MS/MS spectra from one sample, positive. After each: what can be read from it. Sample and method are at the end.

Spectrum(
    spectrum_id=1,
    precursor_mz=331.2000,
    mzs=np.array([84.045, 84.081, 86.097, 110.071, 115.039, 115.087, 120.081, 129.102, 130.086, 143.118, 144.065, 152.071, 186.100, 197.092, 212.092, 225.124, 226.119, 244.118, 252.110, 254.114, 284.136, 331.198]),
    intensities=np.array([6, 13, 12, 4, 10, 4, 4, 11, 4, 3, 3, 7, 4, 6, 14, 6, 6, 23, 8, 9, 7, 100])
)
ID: Low-mass fragments fit 152.071 C8H10NO2+, 144.065 C6H10NO3+, 143.118 C7H15N2O+, 130.086 C6H12NO2+, 129.102 C6H13N2O+, 120.081 C8H10N+, 115.087 C5H11N2O+, 115.039 C5H7O3+, 110.071 C5H8N3+, 86.097 C5H12N+, 84.081 C5H10N+, 84.045 C4H6NO+. Eluted at 2.6 min.

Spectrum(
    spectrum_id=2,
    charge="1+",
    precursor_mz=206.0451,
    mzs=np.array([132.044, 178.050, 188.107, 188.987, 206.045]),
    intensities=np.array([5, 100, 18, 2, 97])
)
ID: [M+H]+ of C10H7NO4; best candidate, uncertain: xanthurenic acid, O=C(O)c1cc(O)c2cccc(O)c2n1. Class: Quinolines and derivatives. Estimated probability 0.58. Eluted at 2.6 min.
Peaks: 132.044: C8H6NO+ loss of C2H2O3; 178.050: C9H8NO3+ loss of CO; 206.045: C10H8NO4+ precursor
Ranked candidates for C10H7NO4 [M+H]+: xanthurenic acid, O=C(O)c1cc(O)c2cccc(O)c2n1: 0.58; 6-hydroxykynurenic acid, O=C(O)c1cc(=O)c2cc(O)ccc2[nH]1: 0.05; something else: 0.37

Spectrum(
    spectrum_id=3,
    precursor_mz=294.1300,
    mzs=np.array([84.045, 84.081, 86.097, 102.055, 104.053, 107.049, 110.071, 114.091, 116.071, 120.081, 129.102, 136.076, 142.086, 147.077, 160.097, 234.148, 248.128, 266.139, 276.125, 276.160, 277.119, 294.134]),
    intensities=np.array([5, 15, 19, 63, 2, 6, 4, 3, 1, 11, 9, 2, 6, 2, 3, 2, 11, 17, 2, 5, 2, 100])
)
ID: Formula candidates: C10H20N3O7+ 0.64. The first would be C10H19N3O7 as [M+H]+. If C10H20N3O7+: main product ions: 160.097 C7H14NO3+, 142.086 C7H12NO2+, 129.102 C6H13N2O+, 120.081 C8H10N+, 114.091 C6H12NO+, 110.071 C5H8N3+, 107.049 C7H7O+, 102.055 C4H8NO2+, 86.097 C5H12N+, 84.081 C5H10N+, 84.045 C4H6NO+. Eluted at 2.7 min.

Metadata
Source given for the study: environmental samples
Instrument: Q Exactive
Preparation in this study: Water samples extracted by solid-phase extraction (PPL), analyzed by LC-MS/MS on a Q Exactive, positive-mode data-dependent acquisition.
Sample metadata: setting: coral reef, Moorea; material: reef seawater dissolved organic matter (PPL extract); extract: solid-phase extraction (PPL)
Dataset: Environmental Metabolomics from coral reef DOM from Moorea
